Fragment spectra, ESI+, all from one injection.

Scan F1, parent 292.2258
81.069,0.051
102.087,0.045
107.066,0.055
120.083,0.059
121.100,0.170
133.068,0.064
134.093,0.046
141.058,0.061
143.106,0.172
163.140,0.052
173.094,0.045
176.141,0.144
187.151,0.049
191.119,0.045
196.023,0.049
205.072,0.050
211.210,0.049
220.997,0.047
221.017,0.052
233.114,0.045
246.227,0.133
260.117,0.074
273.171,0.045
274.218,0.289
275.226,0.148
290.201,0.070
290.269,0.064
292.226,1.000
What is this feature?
Composition C18H30NO2+; not identified further. A better scan would help confirm this. RT 3.0 min.

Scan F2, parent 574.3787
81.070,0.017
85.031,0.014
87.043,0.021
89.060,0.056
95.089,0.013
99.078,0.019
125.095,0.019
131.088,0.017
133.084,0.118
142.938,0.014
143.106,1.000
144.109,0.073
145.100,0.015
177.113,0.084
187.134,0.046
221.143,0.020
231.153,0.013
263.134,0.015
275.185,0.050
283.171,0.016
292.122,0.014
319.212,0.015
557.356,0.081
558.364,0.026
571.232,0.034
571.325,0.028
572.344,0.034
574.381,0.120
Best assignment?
[M+NH4]+ of C26H52O12; best candidate, uncertain: CCCCCC(=O)OCCOCCOCCOCCOCCOCCOCCOCCOCCOCCO. Class: Fatty Acyls. A better scan would help confirm this. Confidence 0.65. RT 3.2 min.
Possible structures for C26H52O12 [M+NH4]+ (probability): CCCCCC(=O)OCCOCCOCCOCCOCCOCCOCCOCCOCCOCCO (65%) | CCC(C)(C)C(=O)OCCOCCOCCOCCOCCOCCOCCOCCOCCOCCO (3%) | other (32%)
Assigned peaks: 89.060 C4H9O2+ | 143.106 C8H15O2+ | 275.185 C14H27O5+ | 574.381 precursor

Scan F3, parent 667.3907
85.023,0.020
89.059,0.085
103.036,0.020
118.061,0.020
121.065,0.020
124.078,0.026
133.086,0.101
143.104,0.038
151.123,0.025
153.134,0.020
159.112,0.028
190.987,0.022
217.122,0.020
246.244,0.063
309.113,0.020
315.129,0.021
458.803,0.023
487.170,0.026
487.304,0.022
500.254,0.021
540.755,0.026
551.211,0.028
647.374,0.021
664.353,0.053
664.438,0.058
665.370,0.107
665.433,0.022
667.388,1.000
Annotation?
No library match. No confident formula. Fragments with one fitting formula: 159.112 C7H15N2O2+, 151.123 C9H15N2+, 121.065 C8H9O+, 89.059 C4H9O2+. Often a marker: 89.059 (polyethylene glycol unit); isomers are possible. RT 3.3 min.

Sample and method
Source: Homo sapiens
Mass spectrometer: maXis
Preparation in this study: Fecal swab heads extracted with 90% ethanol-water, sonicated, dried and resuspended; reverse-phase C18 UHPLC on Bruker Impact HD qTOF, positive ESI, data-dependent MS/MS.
Study design: Fecal swab extracts from American Gut participants were profiled by untargeted LC-MS/MS. The design compares people who eat more than 30 types of plants per week with those who eat fewer than 10.
Material: feces (swab extract)
Extract: 90% ethanol-water
Study: AMG Veg 500 09222016
Keywords: fecal, American Gut, plant eaters
MassIVE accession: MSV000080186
